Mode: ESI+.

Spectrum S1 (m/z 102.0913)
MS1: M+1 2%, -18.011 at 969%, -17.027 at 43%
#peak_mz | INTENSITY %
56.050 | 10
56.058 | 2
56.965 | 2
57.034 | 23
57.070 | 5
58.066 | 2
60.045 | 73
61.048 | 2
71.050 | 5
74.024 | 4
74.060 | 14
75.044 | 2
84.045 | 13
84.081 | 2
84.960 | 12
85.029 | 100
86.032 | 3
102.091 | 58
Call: Ion formula C5H12NO+; adduct and structure open. tR 4.1 min. Energy setting: 30.

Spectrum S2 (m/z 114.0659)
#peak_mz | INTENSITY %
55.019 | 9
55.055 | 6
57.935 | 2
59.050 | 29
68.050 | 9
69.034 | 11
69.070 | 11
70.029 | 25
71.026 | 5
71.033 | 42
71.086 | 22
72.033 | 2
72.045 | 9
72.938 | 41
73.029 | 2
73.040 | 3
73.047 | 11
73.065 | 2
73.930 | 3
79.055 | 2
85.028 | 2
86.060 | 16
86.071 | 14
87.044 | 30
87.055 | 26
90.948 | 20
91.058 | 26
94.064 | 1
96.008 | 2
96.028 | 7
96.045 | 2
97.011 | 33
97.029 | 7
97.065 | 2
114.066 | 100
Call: Best ion formula, uncertain: C4H8N3O+. The spectrum may be mixed. tR 4.1 min. Energy setting: 30.

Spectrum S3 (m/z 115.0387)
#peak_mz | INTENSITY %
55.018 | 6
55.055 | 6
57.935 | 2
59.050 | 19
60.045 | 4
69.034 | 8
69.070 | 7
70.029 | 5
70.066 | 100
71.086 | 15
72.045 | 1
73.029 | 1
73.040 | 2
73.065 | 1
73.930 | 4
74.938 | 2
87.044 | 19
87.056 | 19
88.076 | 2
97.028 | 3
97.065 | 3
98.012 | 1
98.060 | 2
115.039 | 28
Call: By mass alone: 87.044 C4H7O2+, 69.034 C4H5O+. The spectrum may be mixed. tR 4.1 min. Energy setting: 30.

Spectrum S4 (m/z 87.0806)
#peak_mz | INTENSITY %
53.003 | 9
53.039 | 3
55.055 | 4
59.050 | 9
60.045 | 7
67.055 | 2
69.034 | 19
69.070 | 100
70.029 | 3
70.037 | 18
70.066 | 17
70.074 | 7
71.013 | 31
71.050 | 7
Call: Precursor loses H2O to 69.070. By mass alone: 71.050 C4H7O+, 69.070 C5H9+, 59.050 C3H7O+. The spectrum may be mixed. tR 4.1 min. Energy setting: 30.

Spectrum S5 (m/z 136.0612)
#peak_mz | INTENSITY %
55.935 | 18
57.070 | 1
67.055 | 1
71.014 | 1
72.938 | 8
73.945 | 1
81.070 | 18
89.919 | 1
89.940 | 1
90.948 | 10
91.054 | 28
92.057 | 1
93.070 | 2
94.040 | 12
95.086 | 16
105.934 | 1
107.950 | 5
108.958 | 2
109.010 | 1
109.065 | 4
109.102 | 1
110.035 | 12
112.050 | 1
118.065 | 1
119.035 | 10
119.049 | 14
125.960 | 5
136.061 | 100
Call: Best ion formula, uncertain: C5H6N5+. The spectrum may be mixed. tR 4.1 min. Energy setting: 30.

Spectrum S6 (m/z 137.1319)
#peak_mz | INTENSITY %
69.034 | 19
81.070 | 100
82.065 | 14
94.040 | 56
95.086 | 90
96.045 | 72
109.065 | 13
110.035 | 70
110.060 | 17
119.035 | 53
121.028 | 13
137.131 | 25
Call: Ion formula C10H17+; adduct and structure open. The spectrum may be mixed. tR 4.1 min. Energy setting: 30.

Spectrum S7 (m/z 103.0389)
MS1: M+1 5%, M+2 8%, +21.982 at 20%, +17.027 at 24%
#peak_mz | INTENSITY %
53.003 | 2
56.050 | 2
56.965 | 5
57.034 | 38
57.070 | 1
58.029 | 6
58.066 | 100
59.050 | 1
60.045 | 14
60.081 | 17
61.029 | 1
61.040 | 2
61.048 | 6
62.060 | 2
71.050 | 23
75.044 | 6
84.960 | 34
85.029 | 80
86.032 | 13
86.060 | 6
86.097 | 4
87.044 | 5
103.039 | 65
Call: Best ion formula, uncertain: C4H7O3+. tR 4.1 min. Energy setting: 30.

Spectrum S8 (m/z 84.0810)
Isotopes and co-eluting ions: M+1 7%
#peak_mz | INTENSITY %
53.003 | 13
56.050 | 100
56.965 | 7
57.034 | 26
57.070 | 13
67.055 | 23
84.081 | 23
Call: Likely formula C5H9N ([M+H]+, ion C5H10N+). tR 4.1 min. Energy setting: 30.
Peak assignments: 84.081 = C5H10N+ precursor | 67.055 = C5H7+ (NH3 lost) | 57.070 = C4H9+ (HCN lost) | 56.050 = C3H6N+ (C2H4 lost)
Candidates for C5H9N [M+H]+, with the chance of each: Pentanenitrile, CCCCC#N 31% | 2-methyl-3-methylideneazetidine, C=C1CNC1C 4% | other 65%

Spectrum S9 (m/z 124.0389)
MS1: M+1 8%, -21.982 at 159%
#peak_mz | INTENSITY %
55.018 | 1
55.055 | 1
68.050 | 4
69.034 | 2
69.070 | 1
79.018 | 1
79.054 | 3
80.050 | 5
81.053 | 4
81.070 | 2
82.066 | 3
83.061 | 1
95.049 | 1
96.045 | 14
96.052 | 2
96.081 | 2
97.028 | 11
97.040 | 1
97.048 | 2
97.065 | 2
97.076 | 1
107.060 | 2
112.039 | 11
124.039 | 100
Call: Best ion formula, uncertain: C6H6NO2+. tR 4.1 min. Energy setting: 30.
Peak assignments: 124.039 = C6H6NO2+ precursor | 97.028 = C5H5O2+ (HCN lost) | 96.045 = C5H6NO+ (CO lost) | 80.050 = C5H6N+ (CO2 lost) | 79.018 = C5H3O+ (CH3NO lost) | 69.034 = C4H5O+ (C2HNO lost) | 68.050 = C4H6N+ (C2O2 lost) | 55.018 = C3H3O+ (C3H3NO lost)

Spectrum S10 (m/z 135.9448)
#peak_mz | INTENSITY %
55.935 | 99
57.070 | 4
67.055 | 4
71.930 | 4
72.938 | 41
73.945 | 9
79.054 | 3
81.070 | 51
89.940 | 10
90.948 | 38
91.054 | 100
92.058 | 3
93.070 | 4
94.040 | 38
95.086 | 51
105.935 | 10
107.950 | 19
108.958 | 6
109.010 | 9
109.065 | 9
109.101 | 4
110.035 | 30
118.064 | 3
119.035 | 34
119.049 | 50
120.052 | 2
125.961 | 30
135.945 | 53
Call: Likely inorganic or metal-containing ion. The spectrum may be mixed. tR 4.1 min. Energy setting: 30.

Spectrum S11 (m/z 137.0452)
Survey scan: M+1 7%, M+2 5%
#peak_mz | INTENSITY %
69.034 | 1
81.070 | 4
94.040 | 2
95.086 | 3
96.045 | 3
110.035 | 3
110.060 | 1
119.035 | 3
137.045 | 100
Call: Likely formula C5H4N4O ([M+H]+, ion C5H5N4O+). tR 4.1 min. Energy setting: 30.

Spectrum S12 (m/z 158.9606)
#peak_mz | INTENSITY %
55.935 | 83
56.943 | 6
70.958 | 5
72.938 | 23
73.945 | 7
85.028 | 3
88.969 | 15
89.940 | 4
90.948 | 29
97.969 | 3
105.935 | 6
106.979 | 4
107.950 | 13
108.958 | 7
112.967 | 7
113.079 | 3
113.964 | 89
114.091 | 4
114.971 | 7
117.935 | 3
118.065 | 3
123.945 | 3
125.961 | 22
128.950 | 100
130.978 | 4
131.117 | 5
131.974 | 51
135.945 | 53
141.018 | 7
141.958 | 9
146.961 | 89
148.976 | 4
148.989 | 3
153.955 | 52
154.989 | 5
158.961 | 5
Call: Likely inorganic or metal-containing ion. tR 4.1 min. Energy setting: 30.

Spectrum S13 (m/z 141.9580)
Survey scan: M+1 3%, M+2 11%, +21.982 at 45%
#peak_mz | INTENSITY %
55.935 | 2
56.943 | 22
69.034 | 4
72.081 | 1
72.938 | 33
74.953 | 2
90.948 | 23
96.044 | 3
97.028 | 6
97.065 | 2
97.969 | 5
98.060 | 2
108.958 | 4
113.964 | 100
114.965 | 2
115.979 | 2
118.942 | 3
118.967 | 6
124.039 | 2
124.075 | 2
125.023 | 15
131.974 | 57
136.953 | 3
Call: Likely inorganic or metal-containing ion. tR 4.1 min. Energy setting: 30.

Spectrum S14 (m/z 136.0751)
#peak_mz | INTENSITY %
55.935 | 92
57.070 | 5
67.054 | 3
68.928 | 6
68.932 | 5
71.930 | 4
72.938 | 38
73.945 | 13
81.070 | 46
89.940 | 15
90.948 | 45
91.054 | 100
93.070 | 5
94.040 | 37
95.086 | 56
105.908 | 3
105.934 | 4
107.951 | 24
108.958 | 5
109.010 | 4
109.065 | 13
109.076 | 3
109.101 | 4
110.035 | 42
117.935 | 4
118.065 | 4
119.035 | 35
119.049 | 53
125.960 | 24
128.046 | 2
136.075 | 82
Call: Ion formula C8H10NO+; adduct and structure open. This scan alone may not settle the call. The spectrum may be mixed. tR 4.0 min. Energy setting: 30.

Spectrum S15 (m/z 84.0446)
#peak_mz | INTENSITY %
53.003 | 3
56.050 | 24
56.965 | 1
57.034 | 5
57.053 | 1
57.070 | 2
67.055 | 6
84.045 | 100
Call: Likely formula C4H5NO ([M+H]+, ion C4H6NO+). The spectrum may be mixed. tR 4.1 min. Energy setting: 30.
Peak assignments: 84.045 = C4H6NO+ precursor | 57.034 = C3H5O+ (HCN lost) | 56.050 = C3H6N+ (CO lost) | 53.003 = C3HO+ (CH5N lost)

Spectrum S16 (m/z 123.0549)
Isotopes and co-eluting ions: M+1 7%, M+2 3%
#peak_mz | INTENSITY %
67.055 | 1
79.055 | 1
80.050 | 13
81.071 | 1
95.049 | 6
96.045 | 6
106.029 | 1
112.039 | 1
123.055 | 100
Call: [M+H]+ of C6H6N2O; best candidate, uncertain: Nicotinamide, NC(=O)c1cccnc1. Likely class: Pyridines and derivatives. tR 4.1 min. Energy setting: 30.
Peak assignments: 123.055 = C6H7N2O+ precursor | 106.029 = C6H4NO+ (NH3 lost) | 96.045 = C5H6NO+ (HCN lost) | 80.050 = C5H6N+ (HNCO lost) | 67.055 = C5H7+ (CN2O lost)
Candidates for C6H6N2O [M+H]+, with the chance of each: Nicotinamide, NC(=O)c1cccnc1 57% | other 43%

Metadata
Source: Homo sapiens
This injection: treatment: nicotinamide 10 mM for 6 h, then pyruvate deprivation; method: positive mode, HSS T3 reversed phase; strain: RKO; material: colorectal cancer cells; genotype: SIRT3 knockdown (shSIRT3); time: 72 h pyruvate deprivation
Study: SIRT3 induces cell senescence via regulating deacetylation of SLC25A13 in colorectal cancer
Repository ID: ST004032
